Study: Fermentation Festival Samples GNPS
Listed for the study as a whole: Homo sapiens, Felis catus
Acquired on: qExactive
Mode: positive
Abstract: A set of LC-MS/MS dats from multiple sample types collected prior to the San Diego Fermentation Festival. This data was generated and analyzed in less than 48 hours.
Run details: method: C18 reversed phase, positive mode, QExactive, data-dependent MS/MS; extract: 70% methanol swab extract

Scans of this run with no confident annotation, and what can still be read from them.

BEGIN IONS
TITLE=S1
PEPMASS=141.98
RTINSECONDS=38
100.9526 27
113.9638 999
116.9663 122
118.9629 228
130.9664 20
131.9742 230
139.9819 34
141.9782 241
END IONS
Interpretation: Reads as inorganic or metal-containing ion.

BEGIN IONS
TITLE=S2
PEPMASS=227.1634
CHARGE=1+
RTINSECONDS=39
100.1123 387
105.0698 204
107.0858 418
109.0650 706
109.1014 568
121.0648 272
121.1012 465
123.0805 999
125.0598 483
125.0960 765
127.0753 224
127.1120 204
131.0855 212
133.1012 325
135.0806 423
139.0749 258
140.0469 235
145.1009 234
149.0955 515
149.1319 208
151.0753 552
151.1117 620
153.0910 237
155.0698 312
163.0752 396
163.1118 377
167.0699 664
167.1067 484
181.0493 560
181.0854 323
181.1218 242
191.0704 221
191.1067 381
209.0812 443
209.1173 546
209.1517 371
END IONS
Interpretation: Fragments with one fitting formula: 151.1117 C10H15O+, 149.1319 C11H17+, 127.1120 C8H15O+, 127.0753 C7H11O2+, 125.0960 C8H13O+, 125.0598 C7H9O2+, 123.0805 C8H11O+, 109.1014 C8H13+, 109.0650 C7H9O+, 107.0858 C8H11+.

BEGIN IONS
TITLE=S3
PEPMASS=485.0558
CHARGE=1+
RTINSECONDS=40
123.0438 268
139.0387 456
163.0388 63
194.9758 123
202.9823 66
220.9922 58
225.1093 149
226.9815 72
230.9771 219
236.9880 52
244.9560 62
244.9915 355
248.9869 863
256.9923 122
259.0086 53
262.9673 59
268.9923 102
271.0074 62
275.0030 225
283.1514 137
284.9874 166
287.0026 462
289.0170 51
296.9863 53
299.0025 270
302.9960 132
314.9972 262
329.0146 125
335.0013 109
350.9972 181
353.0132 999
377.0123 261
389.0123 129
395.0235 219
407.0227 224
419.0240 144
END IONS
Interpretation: Fragments with one fitting formula: 139.0387 C7H7O3+, 123.0438 C7H7O2+.

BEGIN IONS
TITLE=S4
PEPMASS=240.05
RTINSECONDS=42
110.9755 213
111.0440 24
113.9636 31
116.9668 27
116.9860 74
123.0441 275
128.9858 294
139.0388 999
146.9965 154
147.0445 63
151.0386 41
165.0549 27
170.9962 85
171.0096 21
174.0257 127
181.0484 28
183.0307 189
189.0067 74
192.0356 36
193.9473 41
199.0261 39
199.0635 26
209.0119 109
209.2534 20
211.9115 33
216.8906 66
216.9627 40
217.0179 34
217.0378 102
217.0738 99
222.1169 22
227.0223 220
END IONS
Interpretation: Fragments with one fitting formula: 139.0388 C7H7O3+, 123.0441 C7H7O2+.

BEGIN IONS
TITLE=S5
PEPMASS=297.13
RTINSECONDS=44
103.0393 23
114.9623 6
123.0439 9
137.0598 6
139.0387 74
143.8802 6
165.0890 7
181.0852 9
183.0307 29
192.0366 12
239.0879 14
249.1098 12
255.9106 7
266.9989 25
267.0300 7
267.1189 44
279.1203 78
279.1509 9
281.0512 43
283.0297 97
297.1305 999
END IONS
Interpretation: Fragments with one fitting formula: 103.0393 C4H7O3+.

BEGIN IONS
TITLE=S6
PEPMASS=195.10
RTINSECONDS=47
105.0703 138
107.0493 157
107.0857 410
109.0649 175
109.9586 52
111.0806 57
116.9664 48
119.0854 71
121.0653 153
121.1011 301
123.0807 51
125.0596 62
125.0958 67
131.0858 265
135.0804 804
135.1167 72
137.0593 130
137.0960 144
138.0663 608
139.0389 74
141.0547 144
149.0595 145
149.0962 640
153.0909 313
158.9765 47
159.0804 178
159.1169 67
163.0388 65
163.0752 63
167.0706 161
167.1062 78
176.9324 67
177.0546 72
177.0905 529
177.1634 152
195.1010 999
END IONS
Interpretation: Fragments with one fitting formula: 167.0706 C9H11O3+, 149.0962 C10H13O+, 141.0547 C7H9O3+, 139.0389 C7H7O3+, 138.0663 C6H8N3O+, 137.0960 C9H13O+, 135.1167 C10H15+, 135.0804 C9H11O+, 131.0858 C10H11+, 125.0958 C8H13O+, 125.0596 C7H9O2+, 123.0807 C8H11O+, 121.0653 C8H9O+, 119.0854 C9H11+, 111.0806 C7H11O+, 109.0649 C7H9O+, 107.0857 C8H11+, 107.0493 C7H7O+, 105.0703 C8H9+.

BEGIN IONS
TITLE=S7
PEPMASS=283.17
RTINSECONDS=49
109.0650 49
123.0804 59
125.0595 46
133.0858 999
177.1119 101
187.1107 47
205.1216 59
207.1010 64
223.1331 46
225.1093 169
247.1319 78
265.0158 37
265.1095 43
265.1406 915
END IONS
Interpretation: Fragments with one fitting formula: 133.0858 C6H13O3+, 123.0804 C8H11O+. Possible markers: 133.0858 (polyethylene glycol unit).

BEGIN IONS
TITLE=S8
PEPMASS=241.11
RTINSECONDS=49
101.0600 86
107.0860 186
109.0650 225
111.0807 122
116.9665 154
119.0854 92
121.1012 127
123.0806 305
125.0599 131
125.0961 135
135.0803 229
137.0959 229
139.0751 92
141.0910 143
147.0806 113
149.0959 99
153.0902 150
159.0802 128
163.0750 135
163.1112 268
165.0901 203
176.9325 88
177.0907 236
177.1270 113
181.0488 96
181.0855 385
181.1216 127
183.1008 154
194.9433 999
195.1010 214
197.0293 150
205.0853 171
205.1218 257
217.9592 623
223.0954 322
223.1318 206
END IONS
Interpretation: Fragments with one fitting formula: 149.0959 C10H13O+, 137.0959 C9H13O+, 135.0803 C9H11O+, 125.0961 C8H13O+, 123.0806 C8H11O+, 119.0854 C9H11+, 111.0807 C7H11O+, 109.0650 C7H9O+, 107.0860 C8H11+.

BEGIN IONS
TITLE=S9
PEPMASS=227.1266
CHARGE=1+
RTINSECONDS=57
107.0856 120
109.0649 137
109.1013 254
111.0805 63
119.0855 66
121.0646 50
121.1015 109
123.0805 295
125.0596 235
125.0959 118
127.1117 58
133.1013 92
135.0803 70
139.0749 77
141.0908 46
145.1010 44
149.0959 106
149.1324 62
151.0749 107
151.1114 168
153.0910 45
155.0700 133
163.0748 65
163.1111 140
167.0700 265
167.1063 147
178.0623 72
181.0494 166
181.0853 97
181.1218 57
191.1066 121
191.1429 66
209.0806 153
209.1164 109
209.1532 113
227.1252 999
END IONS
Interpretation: Fragments with one fitting formula: 155.0700 C8H11O3+, 151.1114 C10H15O+, 149.1324 C11H17+, 149.0959 C10H13O+, 141.0908 C8H13O2+, 135.0803 C9H11O+, 133.1013 C10H13+, 127.1117 C8H15O+, 125.0959 C8H13O+, 125.0596 C7H9O2+, 123.0805 C8H11O+, 121.0646 C8H9O+, 119.0855 C9H11+, 111.0805 C7H11O+, 109.1013 C8H13+, 109.0649 C7H9O+, 107.0856 C8H11+.

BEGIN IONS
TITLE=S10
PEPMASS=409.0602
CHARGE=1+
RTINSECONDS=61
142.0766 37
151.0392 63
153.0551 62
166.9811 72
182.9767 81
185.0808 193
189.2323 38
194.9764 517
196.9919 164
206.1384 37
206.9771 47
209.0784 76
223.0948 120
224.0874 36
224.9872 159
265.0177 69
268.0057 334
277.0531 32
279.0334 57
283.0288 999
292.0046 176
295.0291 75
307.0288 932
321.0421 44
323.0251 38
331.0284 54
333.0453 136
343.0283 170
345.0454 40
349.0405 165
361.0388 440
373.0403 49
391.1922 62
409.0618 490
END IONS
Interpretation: Fragments with one fitting formula: 153.0551 C8H9O3+.

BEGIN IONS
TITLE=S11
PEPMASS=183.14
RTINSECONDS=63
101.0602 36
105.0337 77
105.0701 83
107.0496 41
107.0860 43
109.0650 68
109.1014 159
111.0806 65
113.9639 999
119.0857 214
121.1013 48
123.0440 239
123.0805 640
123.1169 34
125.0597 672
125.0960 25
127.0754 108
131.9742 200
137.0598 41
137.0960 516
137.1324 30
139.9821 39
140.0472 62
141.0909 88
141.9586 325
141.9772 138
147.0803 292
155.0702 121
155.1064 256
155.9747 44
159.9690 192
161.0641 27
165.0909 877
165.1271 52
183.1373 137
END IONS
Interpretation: Fragments with one fitting formula: 127.0754 C7H11O2+, 123.0805 C8H11O+, 111.0806 C7H11O+, 109.1014 C8H13+, 109.0650 C7H9O+.

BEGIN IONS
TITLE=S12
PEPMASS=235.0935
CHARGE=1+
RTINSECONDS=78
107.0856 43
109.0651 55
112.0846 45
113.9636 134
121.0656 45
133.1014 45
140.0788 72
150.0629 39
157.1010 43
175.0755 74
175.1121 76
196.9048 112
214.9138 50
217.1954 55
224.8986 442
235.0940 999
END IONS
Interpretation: Fragments with one fitting formula: 133.1014 C10H13+, 109.0651 C7H9O+, 107.0856 C8H11+.

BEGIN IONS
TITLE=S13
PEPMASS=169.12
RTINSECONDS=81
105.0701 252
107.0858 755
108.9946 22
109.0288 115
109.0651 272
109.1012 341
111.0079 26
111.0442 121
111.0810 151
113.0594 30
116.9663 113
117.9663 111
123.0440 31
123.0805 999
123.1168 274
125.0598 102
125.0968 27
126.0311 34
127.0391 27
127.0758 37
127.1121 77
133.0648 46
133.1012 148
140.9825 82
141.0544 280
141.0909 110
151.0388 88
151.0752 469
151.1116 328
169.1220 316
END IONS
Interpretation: Fragments with one fitting formula: 127.1121 C8H15O+, 123.0805 C8H11O+, 111.0810 C7H11O+, 109.0651 C7H9O+.

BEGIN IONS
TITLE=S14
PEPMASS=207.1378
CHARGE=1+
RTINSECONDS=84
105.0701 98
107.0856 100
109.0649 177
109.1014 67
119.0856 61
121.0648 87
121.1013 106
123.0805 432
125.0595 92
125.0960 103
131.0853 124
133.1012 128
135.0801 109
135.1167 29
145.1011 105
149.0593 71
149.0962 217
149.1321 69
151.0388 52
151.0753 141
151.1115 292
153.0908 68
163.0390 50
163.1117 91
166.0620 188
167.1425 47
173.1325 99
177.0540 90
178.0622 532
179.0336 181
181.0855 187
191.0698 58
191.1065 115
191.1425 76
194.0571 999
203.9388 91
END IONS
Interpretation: Fragments with one fitting formula: 173.1325 C13H17+, 163.1117 C11H15O+, 151.1115 C10H15O+, 149.1321 C11H17+, 149.0962 C10H13O+, 145.1011 C11H13+, 133.1012 C10H13+, 131.0853 C10H11+, 125.0960 C8H13O+, 125.0595 C7H9O2+, 123.0805 C8H11O+, 121.0648 C8H9O+, 119.0856 C9H11+, 109.1014 C8H13+, 109.0649 C7H9O+, 107.0856 C8H11+, 105.0701 C8H9+.

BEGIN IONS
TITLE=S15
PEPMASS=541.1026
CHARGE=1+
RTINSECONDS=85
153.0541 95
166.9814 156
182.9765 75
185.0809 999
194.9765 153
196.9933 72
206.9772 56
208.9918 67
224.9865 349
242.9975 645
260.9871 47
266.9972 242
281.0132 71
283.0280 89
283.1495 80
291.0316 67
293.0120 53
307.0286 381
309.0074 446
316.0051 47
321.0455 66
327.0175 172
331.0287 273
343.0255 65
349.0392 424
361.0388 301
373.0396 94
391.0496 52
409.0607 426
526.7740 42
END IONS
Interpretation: No confident match or formula.

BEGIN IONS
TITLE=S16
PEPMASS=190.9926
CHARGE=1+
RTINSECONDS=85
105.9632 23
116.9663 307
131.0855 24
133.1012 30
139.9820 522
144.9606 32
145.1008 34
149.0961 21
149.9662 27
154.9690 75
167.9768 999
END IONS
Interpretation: Reads as inorganic or metal-containing ion.
